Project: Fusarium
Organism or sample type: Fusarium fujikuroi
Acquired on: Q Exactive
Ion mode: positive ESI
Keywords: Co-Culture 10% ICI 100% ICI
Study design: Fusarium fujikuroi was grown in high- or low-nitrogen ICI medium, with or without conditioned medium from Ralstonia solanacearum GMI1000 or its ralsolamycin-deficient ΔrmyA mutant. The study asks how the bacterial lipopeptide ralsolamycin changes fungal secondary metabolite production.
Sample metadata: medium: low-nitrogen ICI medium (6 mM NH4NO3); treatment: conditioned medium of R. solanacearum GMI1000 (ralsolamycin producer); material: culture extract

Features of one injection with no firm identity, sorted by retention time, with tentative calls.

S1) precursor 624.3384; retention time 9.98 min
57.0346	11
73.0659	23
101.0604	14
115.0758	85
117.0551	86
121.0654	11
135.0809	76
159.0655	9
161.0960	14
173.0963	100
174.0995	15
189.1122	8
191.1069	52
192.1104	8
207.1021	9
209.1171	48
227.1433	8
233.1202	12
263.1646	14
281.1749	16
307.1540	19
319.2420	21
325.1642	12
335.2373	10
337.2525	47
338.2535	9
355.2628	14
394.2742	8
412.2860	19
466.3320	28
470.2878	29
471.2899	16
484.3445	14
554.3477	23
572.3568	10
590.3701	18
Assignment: Low-mass fragments fit 117.0551 C5H9O3+, 115.0758 C6H11O2+, 101.0604 C5H9O2+, 73.0659 C4H9O+. Candidate ion formulas, none certain: C32H50NO11+ (score 0.47, explains 89%).

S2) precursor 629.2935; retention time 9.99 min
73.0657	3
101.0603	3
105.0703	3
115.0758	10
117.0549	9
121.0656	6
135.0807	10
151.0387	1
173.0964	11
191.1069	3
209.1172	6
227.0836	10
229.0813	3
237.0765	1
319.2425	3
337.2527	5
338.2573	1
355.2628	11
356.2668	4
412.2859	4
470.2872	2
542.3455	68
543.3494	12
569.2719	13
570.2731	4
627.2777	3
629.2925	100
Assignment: Low-mass fragments fit 117.0549 C5H9O3+, 115.0758 C6H11O2+.

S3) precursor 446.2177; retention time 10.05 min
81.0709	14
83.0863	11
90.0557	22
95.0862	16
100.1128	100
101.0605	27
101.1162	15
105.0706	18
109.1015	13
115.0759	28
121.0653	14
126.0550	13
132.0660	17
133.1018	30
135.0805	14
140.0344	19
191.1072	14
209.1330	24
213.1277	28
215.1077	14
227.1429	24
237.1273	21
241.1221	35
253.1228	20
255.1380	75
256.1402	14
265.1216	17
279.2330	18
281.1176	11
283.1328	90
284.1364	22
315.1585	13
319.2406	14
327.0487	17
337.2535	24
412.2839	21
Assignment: Tentative composition C24H32NO7+. This scan alone may not settle the call. Estimated probability 0.78.
Peak formulas, by exact mass: 81.0709 C6H9+; 83.0863 C6H11+; 90.0557 C3H8NO2+; 95.0862 C7H11+; 100.1128 C6H14N+; 101.0605 C5H9O2+; 105.0706 C8H9+; 109.1015 C8H13+; 115.0759 C6H11O2+; 126.0550 C6H8NO2+; 132.0660 C5H10NO3+; 133.1018 C10H13+; 140.0344 C6H6NO3+; 191.1072 C12H15O2+; 209.1330 C16H17+; 213.1277 C15H17O+; 215.1077 C14H15O2+; 227.1429 C16H19O+; 237.1273 C17H17O+; 241.1221 C16H17O2+; 253.1228 C17H17O2+; 255.1380 C17H19O2+; 281.1176 C18H17O3+; 283.1328 C18H19O3+; 315.1585 C19H23O4+

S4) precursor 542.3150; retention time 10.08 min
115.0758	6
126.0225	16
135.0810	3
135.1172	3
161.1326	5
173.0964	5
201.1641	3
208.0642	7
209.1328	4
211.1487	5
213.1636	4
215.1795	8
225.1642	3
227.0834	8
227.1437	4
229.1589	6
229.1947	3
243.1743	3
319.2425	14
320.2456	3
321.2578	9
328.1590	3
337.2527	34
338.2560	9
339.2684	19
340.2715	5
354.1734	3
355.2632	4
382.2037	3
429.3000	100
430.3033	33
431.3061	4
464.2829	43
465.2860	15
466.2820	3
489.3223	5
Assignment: C28H48NO7S+; most likely C28H47NO7S as [M+H]+. No structure assigned. Likely class: Steroids and steroid derivatives. Estimated probability 0.83.
Possible structures for C28H47NO7S [M+H]+ (probability): 9% CC(=O)OC1CCC2(C)C(C1)CC(O)C1C2CCC2(C)C(C(C)CCC(=O)NCCS(=O)(=O)O)CCC12; 3% CC(=O)OC1CCC2(C)C(CCC3C2CC(O)C2(C)C(C(C)CCC(=O)NCCS(=O)(=O)O)CCC32)C1 (in silico); 88% other
Peak formulas, by exact mass: 115.0758 C6H11O2+; 126.0225 C2H8NO3S+; 161.1326 C12H17+; 173.0964 C12H13O+; 208.0642 C7H14NO4S+; 211.1487 C16H19+; 215.1795 C16H23+; 227.1437 C16H19O+; 229.1589 C16H21O+; 339.2684 C24H35O+; 429.3000 C27H41O4+; 464.2829 C26H42NO4S+ (C2H6O3 lost)

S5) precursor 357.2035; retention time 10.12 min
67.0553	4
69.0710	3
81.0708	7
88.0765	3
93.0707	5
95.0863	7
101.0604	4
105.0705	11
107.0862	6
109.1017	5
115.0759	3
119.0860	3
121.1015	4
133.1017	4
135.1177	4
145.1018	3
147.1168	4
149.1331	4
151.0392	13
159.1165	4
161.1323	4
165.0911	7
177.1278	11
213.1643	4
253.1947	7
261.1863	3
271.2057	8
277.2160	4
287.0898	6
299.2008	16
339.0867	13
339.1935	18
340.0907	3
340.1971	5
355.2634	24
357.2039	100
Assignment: C20H30NaO4+; most likely C20H30O4 as [M+Na]+. No structure assigned. Estimated probability 0.97.
Peak formulas, by exact mass: 67.0553 C5H7+; 69.0710 C5H9+; 81.0708 C6H9+; 93.0707 C7H9+; 95.0863 C7H11+; 101.0604 C5H9O2+; 105.0705 C8H9+; 107.0862 C8H11+; 109.1017 C8H13+; 115.0759 C6H11O2+; 119.0860 C9H11+; 121.1015 C9H13+; 133.1017 C10H13+; 135.1177 C10H15+; 145.1018 C11H13+; 147.1168 C11H15+; 149.1331 C11H17+; 151.0392 C8H7O3+; 159.1165 C12H15+; 161.1323 C12H17+; 165.0911 C10H13O2+; 177.1278 C12H17O+; 213.1643 C16H21+; 261.1863 C17H25O2+ (C3H5NaO2 lost); 271.2057 C19H27O+ (CH3NaO3 lost); 299.2008 C20H27O2+ (H3NaO2 lost); 339.1935 C20H28NaO3+ (H2O lost); 357.2039 C20H30NaO4+ precursor

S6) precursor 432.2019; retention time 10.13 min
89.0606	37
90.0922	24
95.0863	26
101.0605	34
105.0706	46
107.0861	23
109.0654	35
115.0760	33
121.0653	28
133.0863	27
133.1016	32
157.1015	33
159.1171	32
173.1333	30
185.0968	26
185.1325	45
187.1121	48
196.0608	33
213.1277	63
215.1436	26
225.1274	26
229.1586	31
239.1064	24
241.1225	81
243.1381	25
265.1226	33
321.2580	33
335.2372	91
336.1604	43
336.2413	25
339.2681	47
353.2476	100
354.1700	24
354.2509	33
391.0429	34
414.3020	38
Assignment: Probably not a sample metabolite as such: calcium adduct ion, CaC18H33N4O4Na+. Estimated probability 0.55.

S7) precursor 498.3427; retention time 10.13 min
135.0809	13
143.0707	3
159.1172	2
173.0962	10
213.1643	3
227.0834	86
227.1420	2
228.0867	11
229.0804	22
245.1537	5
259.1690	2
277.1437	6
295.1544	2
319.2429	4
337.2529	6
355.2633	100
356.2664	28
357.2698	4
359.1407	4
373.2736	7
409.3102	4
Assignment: Tentative composition C27H48NO7+. The call may need more than this one scan.

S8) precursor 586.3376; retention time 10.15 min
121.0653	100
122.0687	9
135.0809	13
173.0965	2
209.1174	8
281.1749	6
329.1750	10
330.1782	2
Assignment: No annotation.

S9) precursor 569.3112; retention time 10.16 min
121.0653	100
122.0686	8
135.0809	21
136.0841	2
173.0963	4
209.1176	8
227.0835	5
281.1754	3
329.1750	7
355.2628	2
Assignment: Tentative composition C33H45O8+. Estimated probability 0.51.
Peak formulas, by exact mass: 173.0963 C12H13O+; 209.1176 C12H17O3+; 329.1750 C20H25O4+

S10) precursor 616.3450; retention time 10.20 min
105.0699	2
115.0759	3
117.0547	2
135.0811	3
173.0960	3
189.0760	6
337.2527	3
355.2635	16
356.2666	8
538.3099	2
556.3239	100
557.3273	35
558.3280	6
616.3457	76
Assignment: Tentative composition C32H51NNaO9+. Estimated probability 0.51.
Peak formulas, by exact mass: 189.0760 C8H13O5+; 556.3239 C30H47NNaO7+ (C2H4O2 lost); 616.3457 C32H51NNaO9+ precursor

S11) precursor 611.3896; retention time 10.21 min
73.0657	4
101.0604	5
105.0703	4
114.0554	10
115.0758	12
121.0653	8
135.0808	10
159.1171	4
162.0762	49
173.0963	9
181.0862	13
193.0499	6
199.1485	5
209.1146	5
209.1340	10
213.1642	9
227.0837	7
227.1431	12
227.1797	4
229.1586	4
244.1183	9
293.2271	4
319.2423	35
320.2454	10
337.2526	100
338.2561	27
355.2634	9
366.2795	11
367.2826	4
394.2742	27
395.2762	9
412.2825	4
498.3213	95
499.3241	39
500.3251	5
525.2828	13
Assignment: C32H55N2O9+; most likely C32H51NO9 as [M+NH4]+. No structure assigned. Likely class: Steroids and steroid derivatives. Estimated probability 0.79.
Peak formulas, by exact mass: 73.0657 C4H9O+; 101.0604 C5H9O2+; 105.0703 C8H9+; 114.0554 C5H8NO2+; 115.0758 C6H11O2+; 159.1171 C12H15+; 162.0762 C6H12NO4+; 173.0963 C12H13O+; 181.0862 C10H13O3+; 193.0499 C10H9O4+; 199.1485 C15H19+; 209.1146 C7H17N2O5+; 209.1340 C16H17+; 213.1642 C16H21+; 227.1431 C16H19O+; 227.1797 C17H23+; 244.1183 C11H18NO5+; 293.2271 C22H29+; 319.2423 C24H31+; 355.2634 C24H35O2+; 366.2795 C22H38O4+•; 394.2742 C23H38O5+•; 498.3213 C30H44NO5+; 525.2828 C26H41N2O9+ (C6H14 lost)

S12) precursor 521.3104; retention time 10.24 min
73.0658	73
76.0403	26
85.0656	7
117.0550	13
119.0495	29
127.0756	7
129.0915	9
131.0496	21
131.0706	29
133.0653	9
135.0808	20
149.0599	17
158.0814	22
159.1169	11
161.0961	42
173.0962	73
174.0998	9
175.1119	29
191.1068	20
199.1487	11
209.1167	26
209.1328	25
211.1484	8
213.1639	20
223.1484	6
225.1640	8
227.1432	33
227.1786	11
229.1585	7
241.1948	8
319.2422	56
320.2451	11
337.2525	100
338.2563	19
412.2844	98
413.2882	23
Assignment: Tentative composition C29H45O8+. Estimated probability 0.60.
Peak formulas, by exact mass: 73.0658 C4H9O+; 85.0656 C5H9O+; 117.0550 C5H9O3+; 119.0495 C8H7O+; 127.0756 C7H11O2+; 129.0915 C7H13O2+; 131.0496 C9H7O+; 131.0706 C6H11O3+; 133.0653 C9H9O+; 149.0599 C9H9O2+; 159.1169 C12H15+; 161.0961 C11H13O+; 173.0962 C12H13O+; 175.1119 C12H15O+; 191.1068 C12H15O2+; 199.1487 C15H19+; 209.1328 C16H17+; 211.1484 C16H19+; 213.1639 C16H21+; 223.1484 C17H19+; 225.1640 C17H21+; 227.1432 C16H19O+; 229.1585 C16H21O+; 241.1948 C18H25+; 337.2525 C24H33O+; 412.2844 C23H40O6+•

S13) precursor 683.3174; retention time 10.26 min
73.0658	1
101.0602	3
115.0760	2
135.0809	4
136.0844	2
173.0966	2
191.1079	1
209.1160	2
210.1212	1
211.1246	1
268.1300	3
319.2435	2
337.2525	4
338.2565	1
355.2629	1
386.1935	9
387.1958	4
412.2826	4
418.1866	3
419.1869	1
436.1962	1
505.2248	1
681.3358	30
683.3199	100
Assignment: Composition C39H48NaO9+; not identified further. Another ion of the same compound would help confirm this.

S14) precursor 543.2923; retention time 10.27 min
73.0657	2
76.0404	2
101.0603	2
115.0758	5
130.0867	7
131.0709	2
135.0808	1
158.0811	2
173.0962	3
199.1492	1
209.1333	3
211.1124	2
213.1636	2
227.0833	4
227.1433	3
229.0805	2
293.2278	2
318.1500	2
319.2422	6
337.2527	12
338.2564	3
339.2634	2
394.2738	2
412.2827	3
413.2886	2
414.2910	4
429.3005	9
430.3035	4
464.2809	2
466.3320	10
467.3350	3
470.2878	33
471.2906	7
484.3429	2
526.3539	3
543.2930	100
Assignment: Low-mass fragments fit 131.0709 C6H11O3+, 130.0867 C6H12NO2+, 115.0758 C6H11O2+, 101.0603 C5H9O2+, 76.0404 C2H6NO2+, 73.0657 C4H9O+.

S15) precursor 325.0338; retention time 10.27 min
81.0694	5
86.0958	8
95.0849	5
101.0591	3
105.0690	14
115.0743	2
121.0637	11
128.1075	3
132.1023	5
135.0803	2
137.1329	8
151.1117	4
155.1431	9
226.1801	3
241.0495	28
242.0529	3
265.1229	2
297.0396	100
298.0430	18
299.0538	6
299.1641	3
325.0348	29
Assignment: Losses from the precursor: CO to 297.0396. Low-mass fragments fit 86.0958 C5H12N+.

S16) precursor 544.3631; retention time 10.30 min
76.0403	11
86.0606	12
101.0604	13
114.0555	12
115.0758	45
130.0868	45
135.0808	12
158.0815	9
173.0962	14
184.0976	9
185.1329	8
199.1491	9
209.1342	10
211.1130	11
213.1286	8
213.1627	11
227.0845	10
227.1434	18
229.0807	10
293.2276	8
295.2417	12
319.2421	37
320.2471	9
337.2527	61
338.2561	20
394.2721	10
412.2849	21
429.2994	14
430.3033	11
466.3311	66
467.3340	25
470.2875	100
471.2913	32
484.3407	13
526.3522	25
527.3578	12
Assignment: Tentative composition C32H50NO6+. Estimated probability 0.56.
Peak formulas, by exact mass: 76.0403 C2H6NO2+; 86.0606 C4H8NO+; 101.0604 C5H9O2+; 114.0555 C5H8NO2+; 115.0758 C6H11O2+; 130.0868 C6H12NO2+; 158.0815 C7H12NO3+; 173.0962 C12H13O+; 184.0976 C9H14NO3+; 185.1329 C14H17+; 199.1491 C15H19+; 209.1342 C16H17+; 211.1130 C15H15O+; 213.1286 C15H17O+; 227.1434 C16H19O+; 293.2276 C22H29+; 295.2417 C22H31+; 319.2421 C24H31+; 337.2527 C24H33O+; 412.2849 C26H38NO3+; 429.2994 C27H41O4+; 466.3311 C30H44NO3+ (C2H6O3 lost); 526.3522 C32H48NO5+ (H2O lost)
